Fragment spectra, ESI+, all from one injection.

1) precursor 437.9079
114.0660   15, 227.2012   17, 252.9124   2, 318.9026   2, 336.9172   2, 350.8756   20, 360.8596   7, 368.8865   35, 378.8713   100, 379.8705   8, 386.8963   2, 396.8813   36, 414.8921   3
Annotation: Reads as inorganic or metal-containing ion. Eluted at 1.9 min.

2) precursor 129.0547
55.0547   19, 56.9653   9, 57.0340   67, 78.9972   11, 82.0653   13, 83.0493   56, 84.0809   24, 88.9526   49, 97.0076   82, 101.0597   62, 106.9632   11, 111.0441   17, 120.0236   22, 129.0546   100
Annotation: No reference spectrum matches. No confident formula. Neutral losses: H2O to 111.0441, CO to 101.0597, CH2O2 to 83.0493, C2H2O3 to 55.0547. By mass alone: 111.0441 C6H7O2+, 101.0597 C5H9O2+, 83.0493 C5H7O+, 57.0340 C3H5O+, 55.0547 C4H7+. Eluted at 1.9 min.

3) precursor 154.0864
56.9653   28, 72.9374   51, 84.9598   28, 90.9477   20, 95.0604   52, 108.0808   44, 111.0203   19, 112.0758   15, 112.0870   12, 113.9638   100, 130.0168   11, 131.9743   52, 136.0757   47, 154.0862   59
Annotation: Composition C8H12NO2+; not identified further. A better scan would help confirm this. Much of the strong signal is not assigned to this ion. Eluted at 1.9 min.

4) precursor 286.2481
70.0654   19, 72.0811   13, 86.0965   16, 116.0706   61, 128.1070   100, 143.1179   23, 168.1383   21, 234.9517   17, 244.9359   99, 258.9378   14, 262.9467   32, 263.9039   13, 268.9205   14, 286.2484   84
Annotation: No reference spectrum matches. No confident formula. By mass alone: 168.1383 C10H18NO+, 143.1179 C7H15N2O+, 128.1070 C7H14NO+, 116.0706 C5H10NO2+, 86.0965 C5H12N+, 72.0811 C4H10N+, 70.0654 C4H8N+. Commonly read as 86.0965 (leucine or isoleucine immonium), 70.0654 (proline immonium), though other structures fit. Eluted at 1.9 min.

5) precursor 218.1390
56.9654   8, 70.0653   10 (C4H8N+), 72.0811   18 (C4H10N+), 84.0808   11 (C5H10N+), 84.9599   36, 87.0444   8 (C4H7O2+), 113.0597   21 (C6H9O2+), 149.0124   9, 180.9318   10, 191.9412   22, 194.9436   30, 200.1283   100 (C10H18NO3+ (loss of H2O)), 200.1655   8, 200.9477   14
Annotation: Ion formula probably C10H20NO4+. Eluted at 1.9 min.

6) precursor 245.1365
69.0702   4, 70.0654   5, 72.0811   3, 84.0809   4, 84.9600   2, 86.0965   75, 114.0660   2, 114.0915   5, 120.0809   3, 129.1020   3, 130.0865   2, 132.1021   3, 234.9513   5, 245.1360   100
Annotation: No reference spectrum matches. No confident formula. By mass alone: 114.0915 C6H12NO+, 86.0965 C5H12N+, 84.0809 C5H10N+, 70.0654 C4H8N+, 69.0702 C5H9+. Commonly read as 86.0965 (leucine or isoleucine immonium), though other structures fit. Eluted at 1.9 min.

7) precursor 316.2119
62.0605   7 (C2H8NO+), 72.0811   11 (C4H10N+), 81.0702   10 (C6H9+), 84.0808   7 (C5H10N+), 86.0963   6 (C5H12N+), 87.0442   38 (C4H7O2+), 102.0914   100 (C5H12NO+), 123.1168   22 (C9H15+), 149.0598   8 (C9H9O2+), 171.1494   6, 175.0969   8 (C8H15O4+), 259.1140   9, 299.1029   6, 316.2118   46 (C16H30NO5+ (precursor))
Annotation: Likely formula C16H29NO5 ([M+H]+, ion C16H30NO5+). Eluted at 1.9 min.
Ranked candidates for C16H29NO5 [M+H]+: COC(=O)CCC(=O)OCCN1C(C)(C)CC(O)CC1(C)C 0.22 | CC1(C)CC(OC(=O)CCCC(=O)O)CC(C)(C)N1CCO (in silico) 0.09 | C=C(CC(=O)OC)OOCCN1C(C)(C)CC(O)CC1(C)C 0.06 | not listed 0.63

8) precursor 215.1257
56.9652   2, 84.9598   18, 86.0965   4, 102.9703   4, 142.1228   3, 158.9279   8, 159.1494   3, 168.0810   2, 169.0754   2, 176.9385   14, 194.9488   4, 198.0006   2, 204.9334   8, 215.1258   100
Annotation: Reads as inorganic or metal-containing ion. A better scan would help confirm this. Eluted at 1.9 min.

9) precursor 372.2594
73.0286   8 (C3H5O2+), 87.0441   18 (C4H7O2+), 89.0598   100 (C4H9O2+), 103.0390   81 (C4H7O3+), 103.0754   6 (C5H11O2+), 131.0705   6 (C6H11O3+), 133.0860   67, 147.0652   15 (C6H11O4+), 177.1123   17 (C8H17O4+), 191.0915   5 (C8H15O5+), 235.1175   7, 279.1431   7, 327.2011   26 (C14H31O8+ (loss of C2H7N)), 330.9216   6
Annotation: Likely formula C16H34O8 ([M+NH4]+, ion C16H38NO8+). Eluted at 2.0 min.
Ranked candidates for C16H34O8 [M+NH4]+: CCOCCOCCOCCOCCOCCOCCOCCO 0.13 | not listed 0.87

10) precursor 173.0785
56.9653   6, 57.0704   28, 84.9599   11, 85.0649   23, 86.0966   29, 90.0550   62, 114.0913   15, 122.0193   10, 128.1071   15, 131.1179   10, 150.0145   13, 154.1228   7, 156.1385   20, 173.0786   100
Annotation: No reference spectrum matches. No confident formula. By mass alone: 57.0704 C4H9+. Eluted at 2.0 min.

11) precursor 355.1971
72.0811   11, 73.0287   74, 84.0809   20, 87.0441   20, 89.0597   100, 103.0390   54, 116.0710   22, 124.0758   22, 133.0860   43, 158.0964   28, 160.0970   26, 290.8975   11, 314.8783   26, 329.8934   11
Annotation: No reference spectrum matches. Candidate ion formulas, none certain: C16H27N4O5+ (84% of fragment height). By mass alone: 160.0970 C7H14NO3+, 158.0964 C11H12N+, 124.0758 C7H10NO+, 116.0710 C5H10NO2+, 103.0390 C4H7O3+, 89.0597 C4H9O2+, 87.0441 C4H7O2+, 84.0809 C5H10N+, 73.0287 C3H5O2+, 72.0811 C4H10N+. Commonly read as 89.0597 (polyethylene glycol unit), 84.0809 (lysine or pipecolate immonium), though other structures fit. Eluted at 2.0 min.

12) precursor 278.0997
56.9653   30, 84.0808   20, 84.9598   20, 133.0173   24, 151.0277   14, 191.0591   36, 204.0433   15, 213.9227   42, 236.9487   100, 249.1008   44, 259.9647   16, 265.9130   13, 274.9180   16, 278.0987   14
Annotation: Ion formula probably C12H17NNaO5+. Another ion of the same compound would help confirm this. Much of the strong signal is not assigned to this ion. Eluted at 2.0 min.

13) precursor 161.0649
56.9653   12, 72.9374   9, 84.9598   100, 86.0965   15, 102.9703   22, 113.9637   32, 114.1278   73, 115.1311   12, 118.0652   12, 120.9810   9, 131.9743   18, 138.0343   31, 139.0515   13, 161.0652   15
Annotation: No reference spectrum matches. No confident formula. Eluted at 2.0 min.

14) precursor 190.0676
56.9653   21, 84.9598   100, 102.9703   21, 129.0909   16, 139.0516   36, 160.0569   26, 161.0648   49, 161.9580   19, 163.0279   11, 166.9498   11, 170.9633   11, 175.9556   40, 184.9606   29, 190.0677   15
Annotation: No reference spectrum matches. No confident formula. Neutral losses: CH2O to 160.0569. By mass alone: 129.0909 C7H13O2+. Eluted at 2.0 min.

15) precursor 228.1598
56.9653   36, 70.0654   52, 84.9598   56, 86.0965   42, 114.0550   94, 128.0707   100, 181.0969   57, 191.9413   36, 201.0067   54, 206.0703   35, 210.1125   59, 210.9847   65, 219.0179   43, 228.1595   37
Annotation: Likely formula C12H21NO3 ([M+H]+, ion C12H22NO3+). Eluted at 2.0 min.

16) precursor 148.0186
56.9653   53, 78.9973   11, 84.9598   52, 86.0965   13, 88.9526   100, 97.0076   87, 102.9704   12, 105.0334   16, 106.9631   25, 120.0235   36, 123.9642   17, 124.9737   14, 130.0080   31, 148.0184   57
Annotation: Reads as inorganic or metal-containing ion. A better scan would help confirm this. Eluted at 2.0 min.

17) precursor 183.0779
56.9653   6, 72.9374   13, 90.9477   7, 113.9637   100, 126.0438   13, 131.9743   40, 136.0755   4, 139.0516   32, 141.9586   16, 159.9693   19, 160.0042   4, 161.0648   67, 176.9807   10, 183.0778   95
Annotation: Ion formula probably C6H16O4P+. This spectrum alone may not be enough to confirm it. Much of the strong signal is not assigned to this ion. Eluted at 2.0 min.

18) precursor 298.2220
59.0496   11 (C3H7O+), 84.9598   7, 87.0441   59 (C4H7O2+), 89.0598   60 (C4H9O2+), 103.0754   18 (C5H11O2+), 131.0703   6 (C6H11O3+), 133.0860   43, 147.1011   6 (C7H15O3+), 177.1122   8, 195.1228   100 (C8H19O5+), 219.1237   7, 234.9512   12, 253.1641   26 (C11H25O6+ (loss of C2H7N)), 280.2013   8
Annotation: Ion formula probably C13H32NO6+. Eluted at 2.0 min.

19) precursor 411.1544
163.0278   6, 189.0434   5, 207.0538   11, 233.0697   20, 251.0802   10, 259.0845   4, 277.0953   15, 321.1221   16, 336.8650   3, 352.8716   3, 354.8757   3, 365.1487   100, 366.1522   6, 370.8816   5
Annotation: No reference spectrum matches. Candidate ion formulas, none certain: C14H27N4O8S+ (79% of fragment height). Neutral losses: CH2O2 to 365.1487. Eluted at 2.0 min.

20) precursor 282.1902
87.0441   3, 89.0598   100 (C4H9O2+), 133.0859   37, 146.0600   2, 177.1122   21 (C8H17O4+), 188.0704   4, 235.9507   2, 265.1638   2, 282.1907   24 (C12H28NO6+ (precursor))
Annotation: Likely 18-Crown-6, C1COCCOCCOCCOCCOCCO1 (C12H24O6, [M+NH4]+). Eluted at 2.1 min.
Ranked candidates for C12H24O6 [M+NH4]+: 18-Crown-6, C1COCCOCCOCCOCCOCCO1 0.79 | not listed 0.21

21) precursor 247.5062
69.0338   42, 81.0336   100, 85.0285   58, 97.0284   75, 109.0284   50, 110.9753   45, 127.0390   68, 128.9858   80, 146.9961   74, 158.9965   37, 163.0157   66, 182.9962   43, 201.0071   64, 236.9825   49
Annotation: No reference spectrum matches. No confident formula. Eluted at 2.2 min.

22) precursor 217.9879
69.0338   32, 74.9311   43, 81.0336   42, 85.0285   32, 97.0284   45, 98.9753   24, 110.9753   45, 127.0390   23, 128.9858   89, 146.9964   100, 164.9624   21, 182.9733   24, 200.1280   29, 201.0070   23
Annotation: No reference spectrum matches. No confident formula. Eluted at 2.2 min.

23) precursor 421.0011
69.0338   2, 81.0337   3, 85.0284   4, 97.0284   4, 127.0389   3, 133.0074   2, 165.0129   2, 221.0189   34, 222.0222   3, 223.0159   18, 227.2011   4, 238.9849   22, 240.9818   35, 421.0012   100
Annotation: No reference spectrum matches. No confident formula. By mass alone: 127.0389 C6H7O3+, 97.0284 C5H5O2+, 85.0284 C4H5O2+, 81.0337 C5H5O+, 69.0338 C4H5O+. Eluted at 2.2 min.

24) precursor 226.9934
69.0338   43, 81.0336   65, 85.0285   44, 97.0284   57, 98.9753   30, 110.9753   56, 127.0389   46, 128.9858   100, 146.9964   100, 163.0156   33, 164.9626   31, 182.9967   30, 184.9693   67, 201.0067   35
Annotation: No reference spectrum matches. No confident formula. By mass alone: 85.0285 C4H5O2+. Eluted at 2.2 min.

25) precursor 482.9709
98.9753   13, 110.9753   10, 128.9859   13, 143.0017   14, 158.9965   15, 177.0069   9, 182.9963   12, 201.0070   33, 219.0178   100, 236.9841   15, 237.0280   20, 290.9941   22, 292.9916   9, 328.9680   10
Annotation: Reads as metal adduct ion. Eluted at 2.2 min.

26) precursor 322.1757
87.0441   2, 89.0597   2, 103.0390   6 (C4H7O3+), 108.0444   7 (C6H6NO+), 124.0756   3, 138.0914   33 (C8H12NO+), 150.0551   2, 163.0866   10 (C9H11N2O+), 167.0815   2, 168.0655   29 (C8H10NO3+), 181.0971   100 (C9H13N2O2+), 182.1010   5, 185.0920   28 (C8H13N2O3+), 322.1759   4 (C16H24N3O4+ (precursor))
Annotation: Likely formula C16H23N3O4 ([M+H]+, ion C16H24N3O4+). A better scan would help confirm this. Eluted at 2.2 min.
Ranked candidates for C16H23N3O4 [M+H]+: Gly-Phe-Val, CC(C)C(NC(=O)C(Cc1ccccc1)NC(=O)CN)C(=O)O 0.18 | not listed 0.82

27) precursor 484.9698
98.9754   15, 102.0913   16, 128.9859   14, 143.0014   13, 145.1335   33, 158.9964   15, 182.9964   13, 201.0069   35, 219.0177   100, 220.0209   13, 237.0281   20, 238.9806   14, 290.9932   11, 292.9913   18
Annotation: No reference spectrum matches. No confident formula. By mass alone: 145.1335 C7H17N2O+, 102.0913 C5H12NO+. Eluted at 2.2 min.

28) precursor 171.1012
55.0547   20 (C4H7+), 56.9653   13, 69.0702   26 (C5H9+), 83.0856   31 (C6H11+ (loss of C3H4O3)), 84.9598   28, 88.9526   73, 89.0710   12, 93.0698   28 (C7H9+ (loss of C2H6O3)), 106.9631   16, 107.0855   30 (C8H11+ (loss of CH2O2 + H2O)), 111.0804   100 (C7H11O+ (loss of C2H4O2)), 125.0961   77 (C8H13O+ (loss of CH2O2)), 126.0911   12, 153.0910   17 (C9H13O2+ (loss of H2O))
Annotation: Likely formula C9H14O3 ([M+H]+, ion C9H15O3+). Eluted at 2.2 min.

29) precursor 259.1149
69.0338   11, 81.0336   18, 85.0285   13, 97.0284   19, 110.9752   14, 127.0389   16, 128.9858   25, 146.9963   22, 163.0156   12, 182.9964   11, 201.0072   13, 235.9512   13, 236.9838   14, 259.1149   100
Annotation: Composition C10H20NaO6+; not identified further. Another ion of the same compound would help confirm this. Eluted at 2.3 min.

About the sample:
Species: Homo sapiens
Instrument: Q Exactive
Study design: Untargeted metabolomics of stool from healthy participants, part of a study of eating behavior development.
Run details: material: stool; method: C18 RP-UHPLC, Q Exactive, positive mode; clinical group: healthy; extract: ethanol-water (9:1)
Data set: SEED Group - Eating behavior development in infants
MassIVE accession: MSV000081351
